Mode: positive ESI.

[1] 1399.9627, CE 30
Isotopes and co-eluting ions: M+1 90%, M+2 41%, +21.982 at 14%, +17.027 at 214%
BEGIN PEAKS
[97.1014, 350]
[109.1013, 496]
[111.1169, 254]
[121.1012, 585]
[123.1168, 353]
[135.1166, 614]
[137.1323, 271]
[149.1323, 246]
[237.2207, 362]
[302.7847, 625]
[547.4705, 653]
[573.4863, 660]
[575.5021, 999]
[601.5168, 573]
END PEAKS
Fragments: 135.1166 C10H15+, 123.1168 C9H15+, 121.1012 C9H13+, 109.1013 C8H13+. Tentative composition C77H141O17P2+. RT = 1130 s

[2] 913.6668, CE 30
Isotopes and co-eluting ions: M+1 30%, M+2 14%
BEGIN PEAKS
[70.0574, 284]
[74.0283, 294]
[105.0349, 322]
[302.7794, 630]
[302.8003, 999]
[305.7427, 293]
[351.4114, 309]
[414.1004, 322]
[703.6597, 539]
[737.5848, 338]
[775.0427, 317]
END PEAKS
The ion is C57H94KO6+. This ion alone may not settle the call. Some main peaks are unassigned, so the spectrum may be mixed. RT = 1130 s

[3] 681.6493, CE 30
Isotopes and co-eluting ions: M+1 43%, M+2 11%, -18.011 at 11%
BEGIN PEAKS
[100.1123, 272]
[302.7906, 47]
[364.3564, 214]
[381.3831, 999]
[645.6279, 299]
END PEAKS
The ion is C42H85N2O4+. RT = 1131 s

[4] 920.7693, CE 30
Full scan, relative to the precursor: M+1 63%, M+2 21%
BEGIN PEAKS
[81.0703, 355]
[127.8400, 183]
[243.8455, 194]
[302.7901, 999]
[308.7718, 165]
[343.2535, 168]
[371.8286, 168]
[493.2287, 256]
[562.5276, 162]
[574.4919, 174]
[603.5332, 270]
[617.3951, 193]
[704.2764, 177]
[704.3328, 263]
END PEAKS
Tentative composition C59H102NO6+. Some main peaks are unassigned, so the spectrum may be mixed. RT = 1131 s

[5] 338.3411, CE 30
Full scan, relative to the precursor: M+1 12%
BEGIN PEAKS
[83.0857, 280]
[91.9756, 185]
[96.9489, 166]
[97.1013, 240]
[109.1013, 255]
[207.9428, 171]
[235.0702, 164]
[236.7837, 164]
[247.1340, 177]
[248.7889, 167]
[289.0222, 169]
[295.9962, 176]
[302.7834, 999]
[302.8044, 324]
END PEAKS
Tentative composition C22H44NO+. This spectrum alone may not be enough to confirm it. Some main peaks are unassigned, so the spectrum may be mixed. RT = 1131 s

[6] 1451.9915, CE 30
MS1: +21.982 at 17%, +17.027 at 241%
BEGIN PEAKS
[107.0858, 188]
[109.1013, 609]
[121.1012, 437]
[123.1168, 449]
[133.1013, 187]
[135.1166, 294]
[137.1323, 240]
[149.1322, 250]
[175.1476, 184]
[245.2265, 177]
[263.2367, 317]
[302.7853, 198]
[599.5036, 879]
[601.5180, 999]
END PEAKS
Peaks explained: 263.2367 C18H31O+, 149.1322 C11H17+, 135.1166 C10H15+, 123.1168 C9H15+, 121.1012 C9H13+, 109.1013 C8H13+. The ion is C81H145O17P2+. Class: Glycerophospholipids. RT = 1131 s

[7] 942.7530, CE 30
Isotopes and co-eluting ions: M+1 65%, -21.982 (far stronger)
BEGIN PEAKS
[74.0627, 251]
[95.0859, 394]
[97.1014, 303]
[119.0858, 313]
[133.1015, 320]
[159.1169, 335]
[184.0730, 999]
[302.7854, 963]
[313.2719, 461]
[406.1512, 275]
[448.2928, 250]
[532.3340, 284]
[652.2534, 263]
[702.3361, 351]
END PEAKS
Formula: undetermined. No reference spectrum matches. RT = 1132 s

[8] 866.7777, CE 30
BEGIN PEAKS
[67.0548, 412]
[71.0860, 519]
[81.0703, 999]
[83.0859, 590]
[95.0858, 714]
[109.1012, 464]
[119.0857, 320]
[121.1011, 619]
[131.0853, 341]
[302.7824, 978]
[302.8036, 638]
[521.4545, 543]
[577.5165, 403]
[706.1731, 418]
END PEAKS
Formula: undetermined. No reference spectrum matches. The spectrum may be mixed. RT = 1132 s

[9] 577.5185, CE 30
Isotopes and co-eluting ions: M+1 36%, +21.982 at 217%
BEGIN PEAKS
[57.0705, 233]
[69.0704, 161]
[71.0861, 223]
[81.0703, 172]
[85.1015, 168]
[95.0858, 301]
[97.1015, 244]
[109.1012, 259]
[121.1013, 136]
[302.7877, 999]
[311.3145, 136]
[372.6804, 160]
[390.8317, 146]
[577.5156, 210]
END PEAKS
Peaks explained: 109.1012 C8H13+, 97.1015 C7H13+, 95.0858 C7H11+. Tentative composition C37H69O4+. RT = 1133 s

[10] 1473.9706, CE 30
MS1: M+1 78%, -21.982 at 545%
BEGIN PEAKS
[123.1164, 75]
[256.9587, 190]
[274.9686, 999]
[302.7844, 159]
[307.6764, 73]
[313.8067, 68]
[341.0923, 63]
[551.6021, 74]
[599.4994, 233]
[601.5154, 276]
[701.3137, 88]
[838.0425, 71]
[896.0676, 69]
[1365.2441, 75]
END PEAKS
Probably CL 72:7, C81H144O17P2, as [M+Na]+. This ion alone may not settle the call. RT = 1133 s

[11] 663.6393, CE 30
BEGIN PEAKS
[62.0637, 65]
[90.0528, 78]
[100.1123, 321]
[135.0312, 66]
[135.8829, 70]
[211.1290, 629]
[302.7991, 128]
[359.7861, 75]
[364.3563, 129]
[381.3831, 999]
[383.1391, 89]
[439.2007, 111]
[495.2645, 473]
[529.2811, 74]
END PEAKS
Tentative composition C42H83N2O3+. This ion alone may not settle the call. The spectrum may be mixed. RT = 1134 s

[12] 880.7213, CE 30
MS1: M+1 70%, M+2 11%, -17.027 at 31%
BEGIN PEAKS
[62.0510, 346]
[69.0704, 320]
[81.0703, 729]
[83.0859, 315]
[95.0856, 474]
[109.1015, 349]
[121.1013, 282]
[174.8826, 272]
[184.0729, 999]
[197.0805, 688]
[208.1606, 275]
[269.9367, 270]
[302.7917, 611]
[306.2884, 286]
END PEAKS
Formula: undetermined. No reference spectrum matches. RT = 1135 s

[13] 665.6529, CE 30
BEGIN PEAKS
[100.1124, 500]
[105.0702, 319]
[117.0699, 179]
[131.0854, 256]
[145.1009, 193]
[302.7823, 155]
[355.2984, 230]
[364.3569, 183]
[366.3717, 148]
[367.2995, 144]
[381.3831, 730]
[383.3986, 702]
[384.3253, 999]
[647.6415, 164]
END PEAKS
Fragment formulas: 145.1009 C11H13+, 131.0854 C10H11+, 105.0702 C8H9+, 100.1124 C6H14N+. Ion C42H85N2O3+, likely [M+H]+ of C42H84N2O3; structure open. The spectrum may be mixed. RT = 1135 s

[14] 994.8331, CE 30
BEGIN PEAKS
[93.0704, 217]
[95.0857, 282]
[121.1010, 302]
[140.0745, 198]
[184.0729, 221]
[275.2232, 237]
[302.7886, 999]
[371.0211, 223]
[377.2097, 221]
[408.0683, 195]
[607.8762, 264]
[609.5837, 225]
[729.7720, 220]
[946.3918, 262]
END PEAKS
Formula: undetermined. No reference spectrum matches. The spectrum may be mixed. RT = 1135 s

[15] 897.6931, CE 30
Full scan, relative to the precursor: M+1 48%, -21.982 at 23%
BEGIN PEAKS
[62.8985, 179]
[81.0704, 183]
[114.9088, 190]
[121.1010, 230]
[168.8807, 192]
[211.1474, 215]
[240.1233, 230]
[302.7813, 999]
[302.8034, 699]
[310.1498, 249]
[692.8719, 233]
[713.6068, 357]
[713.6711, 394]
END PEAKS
The ion is C57H94NaO6+. This ion alone may not settle the call. Some main peaks are unassigned, so the spectrum may be mixed. RT = 1136 s

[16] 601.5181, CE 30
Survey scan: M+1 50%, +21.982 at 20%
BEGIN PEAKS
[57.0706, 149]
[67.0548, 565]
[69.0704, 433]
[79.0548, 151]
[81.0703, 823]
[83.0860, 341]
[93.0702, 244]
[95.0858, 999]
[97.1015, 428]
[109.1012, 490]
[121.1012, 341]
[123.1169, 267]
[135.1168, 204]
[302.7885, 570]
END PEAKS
Ion C39H69O4+, likely [M+H-H2O]+ of C39H70O5; structure open. Class: Glycerolipids. RT = 1136 s

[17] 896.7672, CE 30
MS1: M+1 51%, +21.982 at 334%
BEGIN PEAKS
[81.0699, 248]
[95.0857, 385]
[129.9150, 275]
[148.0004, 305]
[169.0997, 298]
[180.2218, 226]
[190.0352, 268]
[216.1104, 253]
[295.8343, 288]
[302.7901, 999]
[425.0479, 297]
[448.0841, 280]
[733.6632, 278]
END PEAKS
Formula: undetermined. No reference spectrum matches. RT = 1138 s

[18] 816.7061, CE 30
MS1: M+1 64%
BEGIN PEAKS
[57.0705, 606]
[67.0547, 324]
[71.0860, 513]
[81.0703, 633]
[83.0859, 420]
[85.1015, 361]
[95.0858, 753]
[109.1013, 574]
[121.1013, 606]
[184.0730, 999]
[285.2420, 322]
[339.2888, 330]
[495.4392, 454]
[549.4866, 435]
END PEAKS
Formula: undetermined. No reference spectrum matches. RT = 1138 s

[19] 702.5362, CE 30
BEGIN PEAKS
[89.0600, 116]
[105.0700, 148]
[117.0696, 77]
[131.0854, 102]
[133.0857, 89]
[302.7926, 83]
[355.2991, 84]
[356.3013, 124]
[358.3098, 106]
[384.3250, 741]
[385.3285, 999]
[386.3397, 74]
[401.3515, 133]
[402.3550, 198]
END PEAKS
Formula: undetermined. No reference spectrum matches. The spectrum may be mixed. RT = 1138 s

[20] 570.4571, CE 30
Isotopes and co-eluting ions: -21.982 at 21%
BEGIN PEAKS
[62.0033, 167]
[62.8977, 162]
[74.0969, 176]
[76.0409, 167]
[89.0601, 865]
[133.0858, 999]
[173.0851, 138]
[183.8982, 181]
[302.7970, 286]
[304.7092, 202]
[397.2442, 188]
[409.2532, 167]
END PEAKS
Formula: undetermined. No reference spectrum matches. RT = 1139 s

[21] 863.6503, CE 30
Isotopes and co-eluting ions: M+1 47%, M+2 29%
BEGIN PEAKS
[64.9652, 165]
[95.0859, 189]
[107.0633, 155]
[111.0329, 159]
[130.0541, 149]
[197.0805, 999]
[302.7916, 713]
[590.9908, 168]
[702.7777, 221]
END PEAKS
The ion is C53H92KO6+. This ion alone may not settle the call. Some main peaks are unassigned, so the spectrum may be mixed. RT = 1139 s

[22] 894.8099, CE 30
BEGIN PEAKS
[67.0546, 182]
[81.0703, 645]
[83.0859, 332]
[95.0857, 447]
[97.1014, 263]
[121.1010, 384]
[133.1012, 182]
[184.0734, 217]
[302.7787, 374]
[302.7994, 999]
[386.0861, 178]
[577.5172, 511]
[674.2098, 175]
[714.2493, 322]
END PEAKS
Tentative composition C55H108NO7+. This spectrum alone may not be enough to confirm it. The spectrum may be mixed. RT = 1139 s

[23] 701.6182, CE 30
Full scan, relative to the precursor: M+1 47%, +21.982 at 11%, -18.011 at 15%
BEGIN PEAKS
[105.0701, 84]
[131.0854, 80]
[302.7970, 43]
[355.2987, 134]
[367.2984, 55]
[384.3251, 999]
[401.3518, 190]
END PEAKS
Tentative composition C44H81N2O4+. Class: Fatty Acyls. RT = 1140 s.
Ranked candidates for C44H80N2O4 [M+H]+: CCCCCCC(O)CCCCCCCCCCC(=O)NCc1cccc(CNC(=O)CCCCCCCCCCC(O)CCCCCC)c1: 0.51 | none of these: 0.49

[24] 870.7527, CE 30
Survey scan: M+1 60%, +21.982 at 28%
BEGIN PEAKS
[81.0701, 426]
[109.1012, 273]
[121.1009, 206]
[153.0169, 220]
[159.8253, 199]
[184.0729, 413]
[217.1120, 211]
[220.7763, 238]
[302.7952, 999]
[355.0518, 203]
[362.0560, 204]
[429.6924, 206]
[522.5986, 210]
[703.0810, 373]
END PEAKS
Formula: undetermined. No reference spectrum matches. RT = 1140 s

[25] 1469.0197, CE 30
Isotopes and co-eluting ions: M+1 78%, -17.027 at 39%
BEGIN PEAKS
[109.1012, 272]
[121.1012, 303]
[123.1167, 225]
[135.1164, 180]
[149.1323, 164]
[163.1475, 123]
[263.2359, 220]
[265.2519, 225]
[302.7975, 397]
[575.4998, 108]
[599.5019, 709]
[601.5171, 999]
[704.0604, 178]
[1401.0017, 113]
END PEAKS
Tentative composition C81H148NO17P2+. Some main peaks are unassigned, so the spectrum may be mixed. RT = 1140 s

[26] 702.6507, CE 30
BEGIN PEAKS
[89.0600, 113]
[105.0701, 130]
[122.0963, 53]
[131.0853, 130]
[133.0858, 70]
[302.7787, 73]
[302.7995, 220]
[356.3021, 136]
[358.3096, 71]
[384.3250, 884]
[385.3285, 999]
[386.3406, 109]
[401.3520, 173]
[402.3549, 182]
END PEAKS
Formula: undetermined. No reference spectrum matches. The spectrum may be mixed. RT = 1140 s

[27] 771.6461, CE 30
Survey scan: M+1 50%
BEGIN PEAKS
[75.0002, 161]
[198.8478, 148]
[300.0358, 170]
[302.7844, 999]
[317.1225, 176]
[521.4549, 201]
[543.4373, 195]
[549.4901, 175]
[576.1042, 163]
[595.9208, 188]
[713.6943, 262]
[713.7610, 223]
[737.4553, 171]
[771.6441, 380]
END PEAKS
The ion is C47H88NaO6+. This ion alone may not settle the call. Some main peaks are unassigned, so the spectrum may be mixed. RT = 1142 s

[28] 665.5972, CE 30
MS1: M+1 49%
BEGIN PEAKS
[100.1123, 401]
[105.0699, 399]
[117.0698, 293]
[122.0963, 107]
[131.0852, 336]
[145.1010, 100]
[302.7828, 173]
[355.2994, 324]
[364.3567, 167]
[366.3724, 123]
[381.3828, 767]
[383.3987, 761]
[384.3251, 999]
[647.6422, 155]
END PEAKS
Formula: undetermined. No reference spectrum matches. RT = 1142 s

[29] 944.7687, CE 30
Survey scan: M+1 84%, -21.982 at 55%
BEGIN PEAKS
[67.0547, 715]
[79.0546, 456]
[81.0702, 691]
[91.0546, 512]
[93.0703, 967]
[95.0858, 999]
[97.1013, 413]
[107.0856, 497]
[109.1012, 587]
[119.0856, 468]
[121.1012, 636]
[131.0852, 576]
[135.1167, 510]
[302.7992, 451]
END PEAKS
Tentative composition C61H102NO6+. RT = 1142 s

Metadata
Mass spectrometer: Thermo Q Exactive HF-X Orbitrap
Preparation in this study: Cells treated 24 h, MTBE/methanol lipid extraction with SPLASH LIPIDOMIX internal standard; reversed phase C30 LC, Q Exactive HF-X, polarity switching, MS 200-1400 m/z.
Method: data-dependent MS2, positive mode
Run type: pooled QC
This injection: chromatography: Reversed phase; Thermo Accucore C30 (150 x 2.1mm,2.6um); material: Hep3B Cells
Project: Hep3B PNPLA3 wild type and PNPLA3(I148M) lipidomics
